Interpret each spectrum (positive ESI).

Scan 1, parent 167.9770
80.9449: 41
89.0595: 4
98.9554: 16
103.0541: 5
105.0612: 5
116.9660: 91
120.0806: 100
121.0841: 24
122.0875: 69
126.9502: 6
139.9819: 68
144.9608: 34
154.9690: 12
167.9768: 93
Likely inorganic or metal-containing ion. A better scan would help confirm this. Elutes at 112 s.

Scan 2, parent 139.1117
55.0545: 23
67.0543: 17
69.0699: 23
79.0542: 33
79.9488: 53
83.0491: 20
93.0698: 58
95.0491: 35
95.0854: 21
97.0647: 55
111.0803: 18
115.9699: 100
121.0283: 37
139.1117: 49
Composition C9H15O+; not identified further. Elutes at 114 s.
Peak formulas, by exact mass: 139.1117: precursor; 111.0803: C7H11O+ (C2H4 lost); 97.0647: C6H9O+ (C3H6 lost); 95.0854: C7H11+ (C2H4O lost); 95.0491: C6H7O+ (C3H8 lost); 93.0698: C7H9+ (C2H6O lost); 83.0491: C5H7O+ (C4H8 lost); 79.0542: C6H7+ (C3H8O lost); 69.0699: C5H9+ (C4H6O lost); 67.0543: C5H7+ (C4H8O lost); 55.0545: C4H7+ (C5H8O lost)

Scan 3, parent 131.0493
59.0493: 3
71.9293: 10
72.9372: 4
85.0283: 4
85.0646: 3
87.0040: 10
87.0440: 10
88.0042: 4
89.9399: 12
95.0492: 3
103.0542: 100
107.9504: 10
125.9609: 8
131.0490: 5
[M+H-H2O]+ of C9H8O2, probably Cinnamic acid, O=C(O)C=Cc1ccccc1. Elutes at 114 s.
Possible structures for C9H8O2 [M+H-H2O]+ (probability): Cinnamic acid, O=C(O)C=Cc1ccccc1 0.81; not listed 0.19
Peak formulas, by exact mass: 131.0490: precursor; 103.0542: C8H7+ (CO lost)

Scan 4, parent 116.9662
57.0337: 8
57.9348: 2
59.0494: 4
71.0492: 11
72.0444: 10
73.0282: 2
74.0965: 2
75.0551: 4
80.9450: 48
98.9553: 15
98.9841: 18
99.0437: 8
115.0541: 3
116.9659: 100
Likely inorganic or metal-containing ion. A better scan would help confirm this. Elutes at 116 s.

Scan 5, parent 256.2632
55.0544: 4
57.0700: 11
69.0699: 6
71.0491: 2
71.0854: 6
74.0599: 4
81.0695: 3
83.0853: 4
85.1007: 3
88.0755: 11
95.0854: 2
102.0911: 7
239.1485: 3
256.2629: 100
Likely Palmitamide, CCCCCCCCCCCCCCCC(N)=O or a close isomer (C16H33NO, [M+H]+). Class: Fatty Acyls. Elutes at 116 s.
Possible structures for C16H33NO [M+H]+ (probability): Palmitamide, CCCCCCCCCCCCCCCC(N)=O 0.84; not listed 0.16
Peak formulas, by exact mass: 256.2629: precursor; 102.0911: C5H12NO+ (C11H22 lost); 95.0854: C7H11+ (C9H23NO lost); 88.0755: C4H10NO+ (C12H24 lost); 85.1007: C6H13+ (C10H21NO lost); 83.0853: C6H11+ (C10H23NO lost); 81.0695: C6H9+ (C10H25NO lost); 74.0599: C3H8NO+ (C13H26 lost); 71.0854: C5H11+ (C11H23NO lost); 71.0491: C4H7O+ (C12H27N lost); 69.0699: C5H9+ (C11H25NO lost); 57.0700: C4H9+ (C12H25NO lost); 55.0544: C4H7+

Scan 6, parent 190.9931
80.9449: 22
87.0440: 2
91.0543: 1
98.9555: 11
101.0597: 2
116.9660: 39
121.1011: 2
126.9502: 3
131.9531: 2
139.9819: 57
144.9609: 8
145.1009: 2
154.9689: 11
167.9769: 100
Likely inorganic or metal-containing ion. Elutes at 120 s.

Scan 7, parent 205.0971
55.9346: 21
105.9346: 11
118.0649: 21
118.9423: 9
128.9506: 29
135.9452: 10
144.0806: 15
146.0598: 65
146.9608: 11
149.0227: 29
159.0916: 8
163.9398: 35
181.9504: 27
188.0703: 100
[M+H]+ of C11H12N2O2; a weak lead is Tryptophan, NC(Cc1c[nH]c2ccccc12)C(=O)O or something close to it. A better scan would help confirm this. Elutes at 121 s.
Possible structures for C11H12N2O2 [M+H]+ (probability): Tryptophan, NC(Cc1c[nH]c2ccccc12)C(=O)O 0.47; not listed 0.53
Peak formulas, by exact mass: 188.0703: C11H10NO2+ (NH3 lost); 159.0916: C10H11N2+ (CH2O2 lost); 146.0598: C9H8NO+ (C2H5NO lost); 144.0806: C10H10N+ (CH3NO2 lost); 118.0649: C8H8N+ (C3H5NO2 lost)

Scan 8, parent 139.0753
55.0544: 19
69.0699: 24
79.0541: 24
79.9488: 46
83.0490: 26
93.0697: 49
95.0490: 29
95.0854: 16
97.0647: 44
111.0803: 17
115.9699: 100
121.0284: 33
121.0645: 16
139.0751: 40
Composition C8H11O2+; not identified further. Elutes at 121 s.
Peak formulas, by exact mass: 139.0751: precursor; 121.0645: C8H9O+ (H2O lost); 111.0803: C7H11O+ (CO lost); 97.0647: C6H9O+ (C2H2O lost); 95.0854: C7H11+ (CO2 lost); 95.0490: C6H7O+ (C2H4O lost); 93.0697: C7H9+ (CH2O2 lost); 83.0490: C5H7O+ (C3H4O lost); 79.0541: C6H7+ (C2H4O2 lost); 69.0699: C5H9+ (C3H2O2 lost); 55.0544: C4H7+ (C4H4O2 lost)

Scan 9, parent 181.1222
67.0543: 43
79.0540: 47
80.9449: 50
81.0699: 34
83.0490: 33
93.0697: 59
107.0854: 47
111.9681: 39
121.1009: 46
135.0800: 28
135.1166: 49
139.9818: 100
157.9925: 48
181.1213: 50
Composition C11H17O2+; not identified further. Elutes at 121 s.
Possible structures (probability): Dihydroactinidiolide, CC1(C)CCCC2(C)OC(=O)C=C12 as [M+H]+ 0.28; 2-(5-hydroxy-4-methylhexyl)-2H-furan-5-one, CC(O)C(C)CCCC1C=CC(=O)O1 as [M+H-H2O]+ (in silico) 0.03; not listed 0.69
Peak formulas, by exact mass: 181.1213: precursor; 135.1166: C10H15+ (CH2O2 lost); 135.0800: C9H11O+ (C2H6O lost); 121.1009: C9H13+ (C2H4O2 lost); 107.0854: C8H11+ (C3H6O2 lost); 93.0697: C7H9+ (C4H8O2 lost); 83.0490: C5H7O+ (C6H10O lost); 81.0699: C6H9+ (C5H8O2 lost); 79.0540: C6H7+ (C5H10O2 lost); 67.0543: C5H7+ (C6H10O2 lost)

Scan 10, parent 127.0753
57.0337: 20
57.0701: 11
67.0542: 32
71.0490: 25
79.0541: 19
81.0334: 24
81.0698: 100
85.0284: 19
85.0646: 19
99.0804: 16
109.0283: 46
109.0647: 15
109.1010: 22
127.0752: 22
Ion C7H11O2+, likely [M+H]+ of C7H10O2; structure open. Elutes at 123 s.
Peak formulas, by exact mass: 127.0752: precursor; 109.0647: C7H9O+ (H2O lost); 99.0804: C6H11O+ (CO lost); 85.0646: C5H9O+ (C2H2O lost); 85.0284: C4H5O2+ (C3H6 lost); 81.0698: C6H9+ (CH2O2 lost); 81.0334: C5H5O+ (C2H6O lost); 79.0541: C6H7+ (CH4O2 lost); 71.0490: C4H7O+ (C3H4O lost); 67.0542: C5H7+ (C2H4O2 lost); 57.0701: C4H9+ (C3H2O2 lost); 57.0337: C3H5O+ (C4H6O lost)

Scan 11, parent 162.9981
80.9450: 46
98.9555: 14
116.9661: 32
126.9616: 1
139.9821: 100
Likely inorganic or metal-containing ion. Elutes at 124 s.

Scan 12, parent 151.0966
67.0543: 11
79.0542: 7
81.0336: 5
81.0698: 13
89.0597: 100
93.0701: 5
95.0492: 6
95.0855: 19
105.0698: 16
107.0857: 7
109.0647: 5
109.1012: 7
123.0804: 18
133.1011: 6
[M+H]+ of C6H14O4, probably Triethylene glycol, OCCOCCOCCO. Class: Organooxygen compounds. Elutes at 124 s.
Possible structures for C6H14O4 [M+H]+ (probability): Triethylene glycol, OCCOCCOCCO 0.79; not listed 0.21
Peak formulas, by exact mass: 89.0597: C4H9O2+ (C2H6O2 lost); 81.0336: C5H5O+ (CH10O3 lost); 79.0542: C6H7+ (H8O4 lost); 67.0543: C5H7+ (CH8O4 lost)

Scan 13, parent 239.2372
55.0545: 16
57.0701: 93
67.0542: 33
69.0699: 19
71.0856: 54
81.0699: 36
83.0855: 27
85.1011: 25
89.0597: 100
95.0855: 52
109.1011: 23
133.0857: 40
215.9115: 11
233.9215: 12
Composition C16H31O+; not identified further. Class: Fatty Acyls. Elutes at 124 s.
Peak formulas, by exact mass: 109.1011: C8H13+ (C8H18O lost); 95.0855: C7H11+ (C9H20O lost); 85.1011: C6H13+ (C10H18O lost); 83.0855: C6H11+ (C10H20O lost); 81.0699: C6H9+ (C10H22O lost); 71.0856: C5H11+ (C11H20O lost); 69.0699: C5H9+ (C11H22O lost); 67.0542: C5H7+ (C11H24O lost); 57.0701: C4H9+ (C12H22O lost); 55.0545: C4H7+ (C12H24O lost)

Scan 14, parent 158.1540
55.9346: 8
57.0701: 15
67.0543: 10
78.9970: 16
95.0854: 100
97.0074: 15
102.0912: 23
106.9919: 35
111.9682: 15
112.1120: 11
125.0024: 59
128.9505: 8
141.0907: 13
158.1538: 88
Ion C9H20NO+, likely [M+H]+ of C9H19NO; structure open. A better scan would help confirm this. Elutes at 125 s.
Peak formulas, by exact mass: 158.1538: precursor; 112.1120: C7H14N+ (C2H6O lost); 102.0912: C5H12NO+ (C4H8 lost); 95.0854: C7H11+ (C2H9NO lost); 67.0543: C5H7+ (C4H13NO lost); 57.0701: C4H9+ (C5H11NO lost)

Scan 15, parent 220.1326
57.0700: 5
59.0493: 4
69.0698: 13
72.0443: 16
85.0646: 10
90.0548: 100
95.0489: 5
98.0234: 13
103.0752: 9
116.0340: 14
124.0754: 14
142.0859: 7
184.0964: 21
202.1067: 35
Low-mass fragments fit 142.0859 C7H12NO2+, 124.0754 C7H10NO+, 98.0234 C4H4NO2+, 90.0548 C3H8NO2+, 85.0646 C5H9O+, 72.0443 C3H6NO+, 69.0698 C5H9+, 57.0700 C4H9+. No confident formula. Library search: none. Elutes at 127 s.

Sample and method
Species: Mus musculus
Acquired on: Q Exactive
Study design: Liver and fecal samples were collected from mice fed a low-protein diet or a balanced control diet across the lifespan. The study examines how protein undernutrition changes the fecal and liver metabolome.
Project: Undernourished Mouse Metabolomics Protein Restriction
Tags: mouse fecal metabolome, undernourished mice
